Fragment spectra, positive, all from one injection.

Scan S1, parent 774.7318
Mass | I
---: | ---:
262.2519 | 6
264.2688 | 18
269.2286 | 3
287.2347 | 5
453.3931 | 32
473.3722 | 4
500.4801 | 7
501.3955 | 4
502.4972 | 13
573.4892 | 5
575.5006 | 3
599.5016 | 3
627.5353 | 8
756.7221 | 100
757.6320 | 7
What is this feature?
C50H96NO4+; most likely C50H95NO4 as [M+H]+. No structure assigned. Elutes at 9.4 min.
Peaks: 262.2519 C18H32N+; 264.2688 C18H34N+; 453.3931 C28H53O4+; 502.4972 C34H64NO+; 756.7221 C50H94NO3+ loss of H2O
Ranked candidates for C50H95NO4 [M+H]+: 0.04 CCCCCCC=CCCCCCCCC(=O)OCC(NC(=O)CCCCCCCCCCCCCCC)C(O)C=CCCCCCCCCCCCCC (in silico); 0.04 CCCCCCCCC=CCCCCCCCC(=O)NC(COC(=O)CCCCCCCCCCCCC)C(O)C=CCCCCCCCCCCCCC (in silico); 0.92 none of these

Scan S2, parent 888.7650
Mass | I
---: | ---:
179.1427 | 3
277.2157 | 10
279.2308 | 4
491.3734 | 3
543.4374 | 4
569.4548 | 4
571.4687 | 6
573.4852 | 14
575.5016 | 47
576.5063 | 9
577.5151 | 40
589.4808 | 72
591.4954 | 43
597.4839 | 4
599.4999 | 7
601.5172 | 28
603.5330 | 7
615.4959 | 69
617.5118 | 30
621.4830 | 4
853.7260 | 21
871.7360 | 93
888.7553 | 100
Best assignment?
Precursor loses NH3 to 871.7360, H2O + NH3 to 853.7260. No confident formula. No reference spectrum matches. Elutes at 9.4 min.

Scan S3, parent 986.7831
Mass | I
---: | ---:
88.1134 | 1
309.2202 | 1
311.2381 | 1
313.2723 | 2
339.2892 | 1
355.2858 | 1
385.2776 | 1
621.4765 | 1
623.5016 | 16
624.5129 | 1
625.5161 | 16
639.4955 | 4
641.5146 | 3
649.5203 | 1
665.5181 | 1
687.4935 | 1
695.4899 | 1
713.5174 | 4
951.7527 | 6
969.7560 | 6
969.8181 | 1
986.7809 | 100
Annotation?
Precursor loses NH3 to 969.7560, H2O + NH3 to 951.7527. No confident formula. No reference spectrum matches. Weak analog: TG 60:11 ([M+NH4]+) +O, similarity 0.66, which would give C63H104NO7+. Elutes at 9.4 min.

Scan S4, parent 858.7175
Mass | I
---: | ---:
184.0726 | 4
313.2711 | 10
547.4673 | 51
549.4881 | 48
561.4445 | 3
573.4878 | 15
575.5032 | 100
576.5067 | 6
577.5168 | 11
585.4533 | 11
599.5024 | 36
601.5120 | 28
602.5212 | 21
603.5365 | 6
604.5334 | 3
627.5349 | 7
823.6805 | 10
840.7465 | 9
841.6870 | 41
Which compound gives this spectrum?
Tentative composition C53H96NO7+. Likely class: Glycerolipids. Elutes at 9.5 min.
Peaks: 549.4881 C35H65O4+; 573.4878 C37H65O4+; 575.5032 C37H67O4+; 577.5168 C37H69O4+; 585.4533 C37H61O5+; 599.5024 C39H67O4+; 603.5365 C39H71O4+; 627.5349 C41H71O4+; 823.6805 C53H91O6+ loss of H2O + NH3; 841.6870 C53H93O7+ loss of NH3

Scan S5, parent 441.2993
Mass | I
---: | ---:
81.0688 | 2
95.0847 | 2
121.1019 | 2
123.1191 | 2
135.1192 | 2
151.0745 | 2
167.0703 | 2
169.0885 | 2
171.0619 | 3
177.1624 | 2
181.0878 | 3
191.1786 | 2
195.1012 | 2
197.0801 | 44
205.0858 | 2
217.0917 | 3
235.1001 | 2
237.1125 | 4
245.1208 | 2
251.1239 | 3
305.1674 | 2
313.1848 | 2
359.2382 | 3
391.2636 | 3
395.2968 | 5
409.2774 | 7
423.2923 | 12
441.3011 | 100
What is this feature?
Tentative composition C28H41O4+. Elutes at 9.5 min.
Peaks: 195.1012 C11H15O3+; 197.0801 C10H13O4+; 205.0858 C12H13O3+; 237.1125 C13H17O4+; 359.2382 C26H31O+ loss of C2H10O3; 391.2636 C27H35O2+ loss of CH6O2; 395.2968 C27H39O2+ loss of CH2O2; 423.2923 C28H39O3+ loss of H2O; 441.3011 C28H41O4+ precursor
Ranked candidates for C28H40O4 [M+H]+: 0.30 CCCCCC=CCC=CCC=CCC=CCCCC1=C(C)C(=O)C(OC)=C(OC)C1=O; 0.70 none of these

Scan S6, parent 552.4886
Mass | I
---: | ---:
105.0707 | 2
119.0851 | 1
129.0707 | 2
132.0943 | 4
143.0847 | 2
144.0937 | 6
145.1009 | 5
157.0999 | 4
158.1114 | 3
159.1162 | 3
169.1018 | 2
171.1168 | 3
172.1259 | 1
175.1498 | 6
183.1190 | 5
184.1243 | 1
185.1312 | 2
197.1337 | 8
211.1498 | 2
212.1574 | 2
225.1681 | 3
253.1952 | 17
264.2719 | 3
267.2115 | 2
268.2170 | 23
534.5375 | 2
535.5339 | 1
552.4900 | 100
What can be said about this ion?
Fragments with one fitting formula: 171.1168 C13H15+, 169.1018 C13H13+, 145.1009 C11H13+, 129.0707 C10H9+, 119.0851 C9H11+, 105.0707 C8H9+. No confident formula. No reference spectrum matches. Elutes at 9.5 min.

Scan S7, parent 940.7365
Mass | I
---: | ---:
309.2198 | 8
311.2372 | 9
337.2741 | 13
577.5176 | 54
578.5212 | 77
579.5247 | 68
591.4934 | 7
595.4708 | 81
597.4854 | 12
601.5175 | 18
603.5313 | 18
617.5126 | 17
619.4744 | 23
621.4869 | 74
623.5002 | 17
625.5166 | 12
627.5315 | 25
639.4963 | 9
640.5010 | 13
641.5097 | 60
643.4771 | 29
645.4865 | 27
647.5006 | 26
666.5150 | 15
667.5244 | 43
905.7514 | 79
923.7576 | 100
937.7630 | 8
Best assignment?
The ion is C61H98NO6+. Elutes at 9.6 min.
Peaks: 309.2198 C22H29O+; 311.2372 C22H31O+; 337.2741 C21H37O3+; 577.5176 C37H69O4+; 591.4934 C44H63+; 595.4708 C39H63O4+; 597.4854 C39H65O4+; 601.5175 C39H69O4+; 603.5313 C39H71O4+; 619.4744 C41H63O4+; 621.4869 C41H65O4+; 623.5002 C41H67O4+; 625.5166 C41H69O4+; 627.5315 C41H71O4+; 639.4963 C41H67O5+; 641.5097 C41H69O5+; 643.4771 C43H63O4+; 645.4865 C43H65O4+; 647.5006 C43H67O4+

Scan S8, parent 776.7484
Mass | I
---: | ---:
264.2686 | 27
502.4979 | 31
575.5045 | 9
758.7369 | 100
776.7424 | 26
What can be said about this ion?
Tentatively CCCCCCCCCCCCCC=CC(O)C(COC(=O)CCCCCCCCCCCCCCC)NC(=O)CCCCCCCCCCCCCCC or a related isomer (C50H97NO4, [M+H]+). Elutes at 9.6 min.
Peaks: 264.2686 C18H34N+; 502.4979 C34H64NO+; 758.7369 C50H96NO3+ loss of H2O; 776.7424 C50H98NO4+ precursor
Ranked candidates for C50H97NO4 [M+H]+: 0.70 CCCCCCCCCCCCCC=CC(O)C(COC(=O)CCCCCCCCCCCCCCC)NC(=O)CCCCCCCCCCCCCCC; 0.04 CCCCCCCCCCCCCC=CC(O)C(CO)N(C(=O)CCCCCCCCCCCCCCC)C(=O)CCCCCCCCCCCCCCC; 0.26 none of these

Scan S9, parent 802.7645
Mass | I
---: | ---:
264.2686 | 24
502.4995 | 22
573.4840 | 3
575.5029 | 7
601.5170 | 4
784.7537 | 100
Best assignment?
Tentatively CCCCCCCCC=CCCCCCCCC(=O)OCC(NC(=O)CCCCCCCCCCCCCCC)C(O)C=CCCCCCCCCCCCCC or a related isomer (C52H99NO4, [M+H]+). Elutes at 9.6 min.
Peaks: 264.2686 C18H34N+; 502.4995 C34H64NO+; 575.5029 C37H67O4+; 784.7537 C52H98NO3+ loss of H2O
Ranked candidates for C52H99NO4 [M+H]+: 0.52 CCCCCCCCC=CCCCCCCCC(=O)OCC(NC(=O)CCCCCCCCCCCCCCC)C(O)C=CCCCCCCCCCCCCC; 0.16 CCCCCCCCC=CCCCCCCCC(=O)NC(COC(=O)CCCCCCCCCCCCCCC)C(O)C=CCCCCCCCCCCCCC; 0.32 none of these

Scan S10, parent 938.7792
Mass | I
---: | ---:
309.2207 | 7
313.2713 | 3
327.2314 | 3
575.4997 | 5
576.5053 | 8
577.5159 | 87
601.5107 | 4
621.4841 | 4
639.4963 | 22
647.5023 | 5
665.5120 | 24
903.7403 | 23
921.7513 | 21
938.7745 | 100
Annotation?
Tentative composition C59H104NO7+. Elutes at 9.6 min.
Peaks: 309.2207 C22H29O+; 575.4997 C37H67O4+; 577.5159 C37H69O4+; 621.4841 C41H65O4+; 639.4963 C41H67O5+; 665.5120 C43H69O5+; 903.7403 C59H99O6+ loss of H2O + NH3; 921.7513 C59H101O7+ loss of NH3; 938.7745 C59H104NO7+ precursor

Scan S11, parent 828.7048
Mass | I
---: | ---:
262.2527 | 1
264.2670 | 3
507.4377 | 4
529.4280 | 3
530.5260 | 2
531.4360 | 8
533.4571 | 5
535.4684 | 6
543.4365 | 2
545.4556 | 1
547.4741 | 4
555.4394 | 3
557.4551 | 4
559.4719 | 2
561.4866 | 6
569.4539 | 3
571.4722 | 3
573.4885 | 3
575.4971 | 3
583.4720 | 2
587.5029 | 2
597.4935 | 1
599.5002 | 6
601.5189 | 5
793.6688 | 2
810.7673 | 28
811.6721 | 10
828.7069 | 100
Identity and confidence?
Tentative composition C52H94NO6+. This scan alone may not settle the call. Elutes at 9.7 min.
Peaks: 262.2527 C18H32N+; 264.2670 C18H34N+; 507.4377 C32H59O4+; 529.4280 C34H57O4+; 530.5260 C36H68NO+; 533.4571 C34H61O4+; 535.4684 C34H63O4+; 547.4741 C35H63O4+; 555.4394 C36H59O4+; 557.4551 C36H61O4+; 559.4719 C36H63O4+; 561.4866 C36H65O4+; 569.4539 C37H61O4+; 571.4722 C37H63O4+; 573.4885 C37H65O4+; 583.4720 C38H63O4+; 587.5029 C38H67O4+; 599.5002 C39H67O4+; 601.5189 C39H69O4+; 793.6688 C52H89O5+ loss of H2O + NH3; 828.7069 C52H94NO6+ precursor

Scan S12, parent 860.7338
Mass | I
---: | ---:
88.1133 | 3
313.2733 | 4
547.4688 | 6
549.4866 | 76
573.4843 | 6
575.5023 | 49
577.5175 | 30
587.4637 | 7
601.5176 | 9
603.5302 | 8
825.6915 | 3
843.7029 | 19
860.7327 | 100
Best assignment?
Tentative composition C53H98NO7+. Elutes at 9.7 min.
Peaks: 313.2733 C19H37O3+; 547.4688 C35H63O4+; 549.4866 C35H65O4+; 573.4843 C37H65O4+; 575.5023 C37H67O4+; 577.5175 C37H69O4+; 587.4637 C37H63O5+; 601.5176 C39H69O4+; 603.5302 C39H71O4+; 843.7029 C53H95O7+ loss of NH3; 860.7327 C53H98NO7+ precursor

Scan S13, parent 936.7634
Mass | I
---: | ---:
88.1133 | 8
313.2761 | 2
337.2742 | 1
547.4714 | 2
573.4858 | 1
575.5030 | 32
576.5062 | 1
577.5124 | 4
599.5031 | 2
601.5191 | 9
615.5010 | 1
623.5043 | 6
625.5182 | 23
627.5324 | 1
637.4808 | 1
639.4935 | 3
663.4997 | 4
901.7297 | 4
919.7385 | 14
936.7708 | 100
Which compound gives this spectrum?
Tentative composition C59H102NO7+. Elutes at 9.7 min.
Peaks: 547.4714 C35H63O4+; 575.5030 C37H67O4+; 599.5031 C39H67O4+; 601.5191 C39H69O4+; 615.5010 C39H67O5+; 623.5043 C41H67O4+; 625.5182 C41H69O4+; 663.4997 C43H67O5+; 901.7297 C59H97O6+ loss of H2O + NH3; 919.7385 C59H99O7+ loss of NH3; 936.7708 C59H102NO7+ precursor

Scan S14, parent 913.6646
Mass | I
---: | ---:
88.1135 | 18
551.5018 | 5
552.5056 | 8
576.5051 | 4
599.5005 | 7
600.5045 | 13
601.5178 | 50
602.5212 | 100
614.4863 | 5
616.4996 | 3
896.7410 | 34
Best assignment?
Tentative composition C57H94KO6+. Elutes at 9.8 min.
Peaks: 551.5018 C35H67O4+; 599.5005 C39H67O4+; 600.5045 C41H69K+•; 601.5178 C39H69O4+; 602.5212 C41H71K+•

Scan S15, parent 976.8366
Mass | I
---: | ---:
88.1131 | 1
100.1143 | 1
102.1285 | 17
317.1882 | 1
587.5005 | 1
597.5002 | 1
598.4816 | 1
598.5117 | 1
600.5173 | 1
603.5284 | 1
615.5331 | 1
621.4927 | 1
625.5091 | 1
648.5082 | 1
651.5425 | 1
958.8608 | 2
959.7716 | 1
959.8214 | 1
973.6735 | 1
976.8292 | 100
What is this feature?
Fragments with one fitting formula: 102.1285 C6H16N+, 88.1131 C5H14N+. No confident formula. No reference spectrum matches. Elutes at 9.8 min.

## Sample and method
Source: Mus musculus
Material: liver
Medium: high fat diet for 10 weeks
Method: QTOF positive mode
Genotype: knockout
Project: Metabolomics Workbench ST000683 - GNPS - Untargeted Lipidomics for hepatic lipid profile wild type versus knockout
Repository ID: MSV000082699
